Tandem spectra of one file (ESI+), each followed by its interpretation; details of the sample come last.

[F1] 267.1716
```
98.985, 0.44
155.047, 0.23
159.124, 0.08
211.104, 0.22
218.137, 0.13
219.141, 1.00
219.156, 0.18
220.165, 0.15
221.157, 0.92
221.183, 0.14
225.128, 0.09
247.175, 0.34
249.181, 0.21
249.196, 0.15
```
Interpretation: The ion is C12H28O4P+. Some main peaks are unassigned, so the spectrum may be mixed. Retention time: 1245 s.

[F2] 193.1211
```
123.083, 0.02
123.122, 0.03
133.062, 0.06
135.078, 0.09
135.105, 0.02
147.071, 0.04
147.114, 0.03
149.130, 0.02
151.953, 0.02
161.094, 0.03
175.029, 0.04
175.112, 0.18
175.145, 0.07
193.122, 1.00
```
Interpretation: The ion is C12H17O2+. A better scan would help confirm this. Retention time: 1248 s.

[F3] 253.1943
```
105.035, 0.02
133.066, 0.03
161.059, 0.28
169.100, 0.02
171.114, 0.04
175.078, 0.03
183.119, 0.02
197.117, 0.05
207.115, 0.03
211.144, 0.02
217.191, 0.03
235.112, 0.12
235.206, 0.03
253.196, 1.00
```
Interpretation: The ion is C19H25+. Another ion of the same compound would help confirm this. Retention time: 1252 s.

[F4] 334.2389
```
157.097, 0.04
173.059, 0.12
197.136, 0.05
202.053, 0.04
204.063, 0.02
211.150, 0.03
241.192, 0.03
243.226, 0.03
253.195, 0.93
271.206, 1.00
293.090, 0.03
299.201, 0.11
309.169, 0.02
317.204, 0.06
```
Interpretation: C20H32NO3+; most likely C20H28O3 as [M+NH4]+. No structure assigned. Estimated probability 0.84. Retention time: 1254 s.
Annotated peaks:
- 299.201 C20H27O2+ (H2O + NH3 lost)
- 271.206 C19H27O+ (CH5NO2 lost)
- 253.195 C19H25+ (CH7NO3 lost)
- 173.059 C11H9O2+

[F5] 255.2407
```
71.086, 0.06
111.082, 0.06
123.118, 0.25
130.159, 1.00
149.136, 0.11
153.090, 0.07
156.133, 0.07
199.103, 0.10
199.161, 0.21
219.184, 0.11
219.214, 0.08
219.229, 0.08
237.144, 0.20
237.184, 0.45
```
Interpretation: Small ions: 130.159 C8H20N+. Retention time: 1256 s.

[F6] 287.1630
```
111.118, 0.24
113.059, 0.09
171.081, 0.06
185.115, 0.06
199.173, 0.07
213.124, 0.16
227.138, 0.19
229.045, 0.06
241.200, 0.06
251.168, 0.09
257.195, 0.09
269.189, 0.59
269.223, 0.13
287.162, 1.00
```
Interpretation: Ion formula probably C16H24NaO3+. Another ion of the same compound would help confirm this. Retention time: 1258 s.

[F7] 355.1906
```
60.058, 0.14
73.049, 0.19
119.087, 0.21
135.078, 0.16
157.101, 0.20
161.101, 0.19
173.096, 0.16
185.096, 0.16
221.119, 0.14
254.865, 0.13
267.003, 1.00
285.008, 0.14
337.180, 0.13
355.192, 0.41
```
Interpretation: Ion formula probably C22H27O4+. Retention time: 1259 s.

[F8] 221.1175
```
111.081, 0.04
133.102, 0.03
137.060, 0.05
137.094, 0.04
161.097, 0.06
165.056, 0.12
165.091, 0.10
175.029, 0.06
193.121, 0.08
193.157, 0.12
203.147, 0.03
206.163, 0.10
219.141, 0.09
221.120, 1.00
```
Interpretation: Ion formula probably C13H17O3+. Estimated probability 0.74. Retention time: 1259 s.
Annotated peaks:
- 221.120 precursor
- 193.121 C12H17O2+ (CO lost)
- 165.091 C10H13O2+ (C3H4O lost)
- 165.056 C9H9O3+ (C4H8 lost)
- 161.097 C11H13O+ (C2H4O2 lost)
- 137.060 C8H9O2+ (C5H8O lost)
- 133.102 C10H13+ (C3H4O3 lost)
- 111.081 C7H11O+

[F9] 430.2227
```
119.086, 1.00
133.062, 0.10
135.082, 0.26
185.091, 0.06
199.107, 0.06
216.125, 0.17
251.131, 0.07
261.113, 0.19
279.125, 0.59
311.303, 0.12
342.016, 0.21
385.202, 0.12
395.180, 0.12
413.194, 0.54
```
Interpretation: Ion formula probably C24H32NO6+. Estimated probability 0.51. Retention time: 1262 s.
Annotated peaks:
- 413.194 C24H29O6+ (NH3 lost)
- 385.202 C23H29O5+ (CH3NO lost)
- 279.125 C15H19O5+
- 261.113 C15H17O4+
- 216.125 C10H18NO4+
- 135.082 C9H11O+
- 119.086 C9H11+

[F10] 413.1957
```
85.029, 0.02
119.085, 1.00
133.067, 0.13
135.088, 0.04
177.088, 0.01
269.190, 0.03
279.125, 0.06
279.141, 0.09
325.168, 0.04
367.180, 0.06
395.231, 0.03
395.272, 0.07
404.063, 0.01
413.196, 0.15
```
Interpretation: C24H29O6+; most likely C24H28O6 as [M+H]+. No structure assigned. Estimated probability 0.84. Retention time: 1267 s.
Annotated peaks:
- 413.196 precursor
- 325.168 C17H25O6+ (C7H4 lost)
- 279.141 C19H19O2+
- 279.125 C15H19O5+
- 133.067 C9H9O+
- 119.085 C9H11+

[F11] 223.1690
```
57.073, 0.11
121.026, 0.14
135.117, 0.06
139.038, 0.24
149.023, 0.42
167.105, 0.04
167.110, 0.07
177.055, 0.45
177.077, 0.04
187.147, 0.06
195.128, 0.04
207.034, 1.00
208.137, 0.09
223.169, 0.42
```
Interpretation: Reads as siloxane background ion. A better scan would help confirm this. Estimated probability 0.93. Retention time: 1268 s.

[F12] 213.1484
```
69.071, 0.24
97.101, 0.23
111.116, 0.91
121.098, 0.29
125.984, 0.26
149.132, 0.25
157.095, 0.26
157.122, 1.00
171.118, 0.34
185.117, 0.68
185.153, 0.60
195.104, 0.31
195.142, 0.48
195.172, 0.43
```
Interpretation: Neutral losses: CO to 185.153, C2H4 to 185.117, CH2O2 + H2O to 149.132. Small ions: 111.116 C8H15+, 97.101 C7H13+, 69.071 C5H9+. Tentative formulas, best first: C12H21O3+ 0.42. Retention time: 1270 s.

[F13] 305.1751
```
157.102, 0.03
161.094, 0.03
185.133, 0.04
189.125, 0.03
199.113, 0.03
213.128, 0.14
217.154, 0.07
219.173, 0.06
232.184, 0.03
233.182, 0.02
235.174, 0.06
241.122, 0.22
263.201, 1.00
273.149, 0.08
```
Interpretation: Ion formula probably C18H25O4+. A better scan would help confirm this. Retention time: 1276 s.

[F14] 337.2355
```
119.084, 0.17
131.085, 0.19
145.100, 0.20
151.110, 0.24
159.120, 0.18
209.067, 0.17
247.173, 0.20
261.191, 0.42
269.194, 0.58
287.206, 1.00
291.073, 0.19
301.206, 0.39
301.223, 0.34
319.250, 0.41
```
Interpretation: Ion formula probably C20H33O4+. Some main peaks are unassigned, so the spectrum may be mixed. Retention time: 1276 s.

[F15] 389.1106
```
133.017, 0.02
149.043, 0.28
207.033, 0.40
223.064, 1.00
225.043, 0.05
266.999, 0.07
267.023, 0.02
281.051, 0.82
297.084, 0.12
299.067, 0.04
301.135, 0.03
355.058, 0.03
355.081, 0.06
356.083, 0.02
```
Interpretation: Reads as siloxane background ion. Estimated probability 0.95. Retention time: 1276 s.

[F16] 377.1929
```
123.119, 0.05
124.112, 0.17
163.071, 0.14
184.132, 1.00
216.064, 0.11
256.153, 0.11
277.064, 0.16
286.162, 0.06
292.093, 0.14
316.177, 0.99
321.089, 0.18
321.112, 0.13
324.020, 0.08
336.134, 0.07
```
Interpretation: Small ions: 123.119 C9H15+. Tentative formulas, best first: C16H29N2O8+ 0.27. Retention time: 1281 s.

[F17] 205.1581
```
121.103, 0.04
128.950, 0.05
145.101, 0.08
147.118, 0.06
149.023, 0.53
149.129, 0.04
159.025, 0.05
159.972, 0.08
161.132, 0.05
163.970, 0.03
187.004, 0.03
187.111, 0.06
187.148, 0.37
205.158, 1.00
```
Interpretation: The ion is C14H21O+. A better scan would help confirm this. Retention time: 1283 s.

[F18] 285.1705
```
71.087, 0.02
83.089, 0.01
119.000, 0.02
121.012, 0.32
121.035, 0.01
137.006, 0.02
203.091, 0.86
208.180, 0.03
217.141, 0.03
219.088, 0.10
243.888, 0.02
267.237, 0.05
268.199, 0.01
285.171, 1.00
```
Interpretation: Tentative formulas, best first: C15H25O5+ 0.39. Retention time: 1287 s.

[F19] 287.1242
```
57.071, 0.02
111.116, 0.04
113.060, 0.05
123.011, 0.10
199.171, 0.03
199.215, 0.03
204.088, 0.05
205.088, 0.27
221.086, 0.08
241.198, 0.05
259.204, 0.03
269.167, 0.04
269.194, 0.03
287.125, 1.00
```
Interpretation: Small ions: 111.116 C8H15+, 57.071 C4H9+. Retention time: 1289 s.

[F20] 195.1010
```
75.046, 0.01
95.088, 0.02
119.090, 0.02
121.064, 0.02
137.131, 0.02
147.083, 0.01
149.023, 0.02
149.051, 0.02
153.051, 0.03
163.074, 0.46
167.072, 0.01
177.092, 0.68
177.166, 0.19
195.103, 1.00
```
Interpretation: Ion formula probably C11H15O3+. Estimated probability 0.61. Retention time: 1293 s.
Annotated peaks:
- 195.103 precursor
- 177.092 C11H13O2+ (H2O lost)
- 163.074 C10H11O2+ (CH4O lost)

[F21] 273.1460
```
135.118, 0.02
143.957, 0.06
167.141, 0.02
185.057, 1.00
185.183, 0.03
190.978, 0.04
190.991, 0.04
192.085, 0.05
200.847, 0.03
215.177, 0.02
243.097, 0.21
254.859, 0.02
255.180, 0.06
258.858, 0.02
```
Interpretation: C15H22NaO3+; most likely C15H22O3 as [M+Na]+. No structure assigned. Class: Benzene and substituted derivatives. Another ion of the same compound would help confirm this. Estimated probability 0.89. Retention time: 1293 s.
Annotated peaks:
- 185.057 C10H10NaO2+ (C5H12O lost)

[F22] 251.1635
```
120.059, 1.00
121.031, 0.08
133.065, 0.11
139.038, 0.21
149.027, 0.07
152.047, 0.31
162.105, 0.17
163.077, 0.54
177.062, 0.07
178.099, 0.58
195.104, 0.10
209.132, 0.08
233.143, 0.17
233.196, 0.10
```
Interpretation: Tentative formulas, best first: C15H23O3+ 0.72. The first would be C15H22O3 as [M+H]+. If C15H23O3+: peaks explained: 163.077 C10H11O2+, 139.038 C7H7O3+, 133.065 C9H9O+. Retention time: 1294 s.

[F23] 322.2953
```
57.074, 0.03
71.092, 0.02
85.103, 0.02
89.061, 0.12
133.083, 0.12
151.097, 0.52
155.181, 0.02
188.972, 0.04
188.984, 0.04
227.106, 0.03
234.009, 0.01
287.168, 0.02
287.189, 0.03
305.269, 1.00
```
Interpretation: C17H40NO4+; most likely C17H36O4 as [M+NH4]+. No structure assigned. Class: Organooxygen compounds. A better scan would help confirm this. Estimated probability 0.91. Retention time: 1295 s.
Annotated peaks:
- 305.269 C17H37O4+ (NH3 lost)
- 151.097 C6H15O4+
Structure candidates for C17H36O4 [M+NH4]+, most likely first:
- 2-[2-(2-undecoxyethoxy)ethoxy]ethanol, CCCCCCCCCCCOCCOCCOCCO 0.36
- 2-[2-[2-(9-methyldecoxy)ethoxy]ethoxy]ethanol, CC(C)CCCCCCCCOCCOCCOCCO 0.07
- 2-[2-[2-(8-methyldecoxy)ethoxy]ethoxy]ethanol, CCC(C)CCCCCCCOCCOCCOCCO 0.04
- other 0.53

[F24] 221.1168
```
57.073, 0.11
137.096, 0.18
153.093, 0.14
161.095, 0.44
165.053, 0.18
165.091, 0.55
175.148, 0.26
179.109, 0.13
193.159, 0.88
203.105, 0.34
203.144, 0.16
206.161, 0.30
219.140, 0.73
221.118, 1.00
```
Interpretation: Ion formula probably C13H17O3+. Retention time: 1300 s.

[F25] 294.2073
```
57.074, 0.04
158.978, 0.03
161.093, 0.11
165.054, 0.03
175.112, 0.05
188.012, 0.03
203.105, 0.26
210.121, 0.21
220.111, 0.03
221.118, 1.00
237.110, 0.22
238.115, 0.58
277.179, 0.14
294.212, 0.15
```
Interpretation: The ion is C17H28NO3+. A better scan would help confirm this. Retention time: 1302 s.

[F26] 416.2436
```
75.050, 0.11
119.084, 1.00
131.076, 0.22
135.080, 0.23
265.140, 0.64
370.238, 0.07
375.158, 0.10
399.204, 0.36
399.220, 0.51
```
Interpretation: Neutral losses: NH3 to 399.220. Tentative formulas, best first: C19H39NNaO5S+ 0.47. Retention time: 1302 s.

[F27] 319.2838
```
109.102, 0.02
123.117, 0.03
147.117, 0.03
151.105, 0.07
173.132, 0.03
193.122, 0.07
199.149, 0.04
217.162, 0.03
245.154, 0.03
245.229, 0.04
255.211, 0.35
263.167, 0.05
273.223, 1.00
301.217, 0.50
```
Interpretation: Ion formula probably C18H39O4+. A better scan would help confirm this. Some main peaks are unassigned, so the spectrum may be mixed. Retention time: 1303 s.

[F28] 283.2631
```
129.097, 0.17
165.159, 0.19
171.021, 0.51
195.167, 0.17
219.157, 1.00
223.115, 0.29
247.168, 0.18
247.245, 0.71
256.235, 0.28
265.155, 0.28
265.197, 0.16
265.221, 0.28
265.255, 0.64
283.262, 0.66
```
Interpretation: Ion formula probably C18H35O2+. Retention time: 1305 s.

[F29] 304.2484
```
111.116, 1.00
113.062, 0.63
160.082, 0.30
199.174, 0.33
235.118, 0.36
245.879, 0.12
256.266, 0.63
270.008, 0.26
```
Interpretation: [M+NH4]+ of C16H30O4; best candidate, uncertain: 2,2,4-Trimethyl-1,3-pentadienol diisobutyrate, CC(C)C(=O)OCC(C)(C)C(OC(=O)C(C)C)C(C)C. Retention time: 1311 s.

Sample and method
Acquired on: TripleTOF 5600
Run type: pooled QC
Method: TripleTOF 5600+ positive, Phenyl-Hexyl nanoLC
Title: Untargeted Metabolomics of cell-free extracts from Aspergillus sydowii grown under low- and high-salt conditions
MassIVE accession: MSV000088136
